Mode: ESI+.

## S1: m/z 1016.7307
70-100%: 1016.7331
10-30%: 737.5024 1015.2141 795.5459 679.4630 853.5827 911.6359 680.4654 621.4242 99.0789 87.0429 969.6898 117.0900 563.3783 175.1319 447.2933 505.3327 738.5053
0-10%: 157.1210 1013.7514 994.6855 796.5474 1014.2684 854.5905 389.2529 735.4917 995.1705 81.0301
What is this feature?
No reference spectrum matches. No confident formula. Low-mass fragments fit 157.1210 C9H17O2+, 117.0900 C6H13O2+, 87.0429 C4H7O2+. RT 620 s.

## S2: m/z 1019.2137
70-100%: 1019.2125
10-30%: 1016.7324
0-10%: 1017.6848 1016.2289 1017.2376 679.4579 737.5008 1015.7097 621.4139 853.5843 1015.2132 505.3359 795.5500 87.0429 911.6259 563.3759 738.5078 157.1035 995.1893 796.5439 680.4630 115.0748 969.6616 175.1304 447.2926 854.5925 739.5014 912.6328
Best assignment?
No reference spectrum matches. No confident formula. Low-mass fragments fit 115.0748 C6H11O2+, 87.0429 C4H7O2+. RT 621 s.

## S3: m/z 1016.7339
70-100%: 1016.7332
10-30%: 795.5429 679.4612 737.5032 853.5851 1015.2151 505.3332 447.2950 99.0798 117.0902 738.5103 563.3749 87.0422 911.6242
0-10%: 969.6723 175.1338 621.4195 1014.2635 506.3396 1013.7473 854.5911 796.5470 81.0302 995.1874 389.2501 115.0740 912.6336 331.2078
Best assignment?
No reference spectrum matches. No confident formula. Low-mass fragments fit 117.0902 C6H13O2+, 99.0798 C6H11O+. RT 621 s.

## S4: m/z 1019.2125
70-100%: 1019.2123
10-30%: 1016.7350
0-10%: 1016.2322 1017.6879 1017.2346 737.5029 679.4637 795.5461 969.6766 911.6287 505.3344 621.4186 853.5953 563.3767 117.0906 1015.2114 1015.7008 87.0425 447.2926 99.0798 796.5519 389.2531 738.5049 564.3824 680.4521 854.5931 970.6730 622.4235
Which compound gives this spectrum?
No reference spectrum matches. No confident formula. Low-mass fragments fit 117.0906 C6H13O2+, 99.0798 C6H11O+. RT 622 s.

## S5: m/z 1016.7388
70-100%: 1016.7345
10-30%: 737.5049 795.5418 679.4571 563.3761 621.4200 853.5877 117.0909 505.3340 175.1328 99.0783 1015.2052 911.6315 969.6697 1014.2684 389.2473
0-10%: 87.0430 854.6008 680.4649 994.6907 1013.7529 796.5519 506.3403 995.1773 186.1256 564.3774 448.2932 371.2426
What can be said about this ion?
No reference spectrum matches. No confident formula. Low-mass fragments fit 87.0430 C4H7O2+. RT 622 s.

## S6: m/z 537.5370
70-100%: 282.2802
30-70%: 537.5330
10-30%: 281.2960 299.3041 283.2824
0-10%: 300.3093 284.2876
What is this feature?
Ion formula probably C34H69N2O2+. This scan alone may not settle the call. RT 627 s.

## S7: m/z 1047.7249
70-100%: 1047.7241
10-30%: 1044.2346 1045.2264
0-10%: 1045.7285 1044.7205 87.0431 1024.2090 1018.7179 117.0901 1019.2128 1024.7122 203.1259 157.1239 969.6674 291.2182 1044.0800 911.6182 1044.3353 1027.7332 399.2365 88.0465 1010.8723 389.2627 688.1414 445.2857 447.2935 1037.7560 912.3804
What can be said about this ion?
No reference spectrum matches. No confident formula. Low-mass fragments fit 117.0901 C6H13O2+, 87.0431 C4H7O2+. RT 628 s.

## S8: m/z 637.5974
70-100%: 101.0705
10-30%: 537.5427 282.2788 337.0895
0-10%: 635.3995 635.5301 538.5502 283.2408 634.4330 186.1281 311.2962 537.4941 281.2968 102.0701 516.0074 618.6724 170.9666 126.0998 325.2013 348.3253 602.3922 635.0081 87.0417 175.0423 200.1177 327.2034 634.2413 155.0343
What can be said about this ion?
Likely inorganic or metal-containing ion. This scan alone may not settle the call. RT 629 s.

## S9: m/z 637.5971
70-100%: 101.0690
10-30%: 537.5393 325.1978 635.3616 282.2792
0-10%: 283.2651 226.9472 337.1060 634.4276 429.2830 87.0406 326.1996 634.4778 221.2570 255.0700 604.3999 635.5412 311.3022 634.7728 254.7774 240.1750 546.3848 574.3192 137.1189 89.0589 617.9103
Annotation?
Likely inorganic or metal-containing ion. This scan alone may not settle the call. RT 631 s.

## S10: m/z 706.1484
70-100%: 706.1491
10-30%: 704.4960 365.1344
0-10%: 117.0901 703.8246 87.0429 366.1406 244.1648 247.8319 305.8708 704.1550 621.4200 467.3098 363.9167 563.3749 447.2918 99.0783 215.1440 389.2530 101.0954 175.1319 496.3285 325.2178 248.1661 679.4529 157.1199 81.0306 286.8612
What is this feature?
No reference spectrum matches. No confident formula. Low-mass fragments fit 117.0901 C6H13O2+, 101.0954 C6H13O+, 87.0429 C4H7O2+. RT 632 s.

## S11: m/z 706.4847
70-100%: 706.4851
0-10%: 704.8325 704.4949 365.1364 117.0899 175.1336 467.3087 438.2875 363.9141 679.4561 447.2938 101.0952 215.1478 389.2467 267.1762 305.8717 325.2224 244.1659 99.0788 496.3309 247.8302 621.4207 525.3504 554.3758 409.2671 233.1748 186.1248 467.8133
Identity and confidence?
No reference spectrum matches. No confident formula. Low-mass fragments fit 117.0899 C6H13O2+, 101.0952 C6H13O+. RT 635 s.

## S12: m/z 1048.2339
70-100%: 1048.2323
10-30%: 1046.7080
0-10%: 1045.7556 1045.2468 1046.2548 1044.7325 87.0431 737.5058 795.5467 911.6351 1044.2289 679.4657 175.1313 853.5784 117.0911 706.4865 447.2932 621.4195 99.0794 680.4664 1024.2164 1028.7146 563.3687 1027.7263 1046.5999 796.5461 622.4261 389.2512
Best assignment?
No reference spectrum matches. No confident formula. Low-mass fragments fit 99.0794 C6H11O+, 87.0431 C4H7O2+. RT 635 s.

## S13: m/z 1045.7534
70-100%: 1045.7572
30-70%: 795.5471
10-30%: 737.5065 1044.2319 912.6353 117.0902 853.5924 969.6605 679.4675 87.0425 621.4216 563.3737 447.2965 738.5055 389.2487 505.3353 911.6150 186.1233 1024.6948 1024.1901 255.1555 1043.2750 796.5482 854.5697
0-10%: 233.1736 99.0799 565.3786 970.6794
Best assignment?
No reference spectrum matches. No confident formula. Low-mass fragments fit 117.0902 C6H13O2+, 99.0799 C6H11O+. RT 635 s.

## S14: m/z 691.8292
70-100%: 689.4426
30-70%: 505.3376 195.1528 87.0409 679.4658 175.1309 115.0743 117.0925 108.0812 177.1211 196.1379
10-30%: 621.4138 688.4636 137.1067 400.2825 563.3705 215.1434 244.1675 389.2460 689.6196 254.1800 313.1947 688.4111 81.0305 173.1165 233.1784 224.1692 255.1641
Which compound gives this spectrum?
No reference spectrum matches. No confident formula. Low-mass fragments fit 173.1165 C9H17O3+, 137.1067 C8H13N2+, 115.0743 C6H11O2+. RT 637 s.

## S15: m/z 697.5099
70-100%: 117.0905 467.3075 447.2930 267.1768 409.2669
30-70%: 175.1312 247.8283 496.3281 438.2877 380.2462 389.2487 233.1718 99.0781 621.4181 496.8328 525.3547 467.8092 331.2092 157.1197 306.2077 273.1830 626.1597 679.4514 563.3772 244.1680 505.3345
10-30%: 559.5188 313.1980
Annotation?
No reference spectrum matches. No confident formula. Low-mass fragments fit 117.0905 C6H13O2+. RT 637 s.

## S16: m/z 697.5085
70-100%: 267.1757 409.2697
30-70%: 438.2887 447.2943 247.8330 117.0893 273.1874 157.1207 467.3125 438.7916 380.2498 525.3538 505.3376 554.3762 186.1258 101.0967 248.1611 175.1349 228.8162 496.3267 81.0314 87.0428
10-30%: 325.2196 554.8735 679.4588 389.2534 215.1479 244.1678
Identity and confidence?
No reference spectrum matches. No confident formula. Low-mass fragments fit 157.1207 C9H17O2+, 87.0428 C4H7O2+. RT 638 s.

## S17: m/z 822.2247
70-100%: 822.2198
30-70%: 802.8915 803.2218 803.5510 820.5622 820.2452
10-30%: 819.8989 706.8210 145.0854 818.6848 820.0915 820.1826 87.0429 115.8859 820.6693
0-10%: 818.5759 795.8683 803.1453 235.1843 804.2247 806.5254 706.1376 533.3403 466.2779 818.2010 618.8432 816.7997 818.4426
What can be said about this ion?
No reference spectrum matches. No confident formula. Low-mass fragments fit 145.0854 C7H13O3+, 87.0429 C4H7O2+. RT 640 s.

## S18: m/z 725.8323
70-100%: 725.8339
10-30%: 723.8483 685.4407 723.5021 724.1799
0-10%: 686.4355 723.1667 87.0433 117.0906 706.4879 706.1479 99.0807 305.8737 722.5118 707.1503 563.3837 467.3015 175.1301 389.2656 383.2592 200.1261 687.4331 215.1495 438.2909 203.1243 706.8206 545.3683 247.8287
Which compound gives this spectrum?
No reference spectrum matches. No confident formula. Low-mass fragments fit 117.0906 C6H13O2+, 87.0433 C4H7O2+. RT 647 s.

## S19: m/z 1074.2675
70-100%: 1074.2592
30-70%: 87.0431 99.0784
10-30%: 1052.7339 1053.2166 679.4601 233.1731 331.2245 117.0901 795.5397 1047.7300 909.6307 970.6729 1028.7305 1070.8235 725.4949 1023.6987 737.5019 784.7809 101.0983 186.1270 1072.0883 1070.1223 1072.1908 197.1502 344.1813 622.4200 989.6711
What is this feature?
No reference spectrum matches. No confident formula. Low-mass fragments fit 117.0901 C6H13O2+, 87.0431 C4H7O2+. RT 647 s.

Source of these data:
Species: Homo sapiens
Acquired on: maXis
Preparation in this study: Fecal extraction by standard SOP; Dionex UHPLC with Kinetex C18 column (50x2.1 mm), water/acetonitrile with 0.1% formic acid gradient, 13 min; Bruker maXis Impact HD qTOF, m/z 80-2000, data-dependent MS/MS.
This injection: material: feces
Dataset: Danone fermentation study
Repository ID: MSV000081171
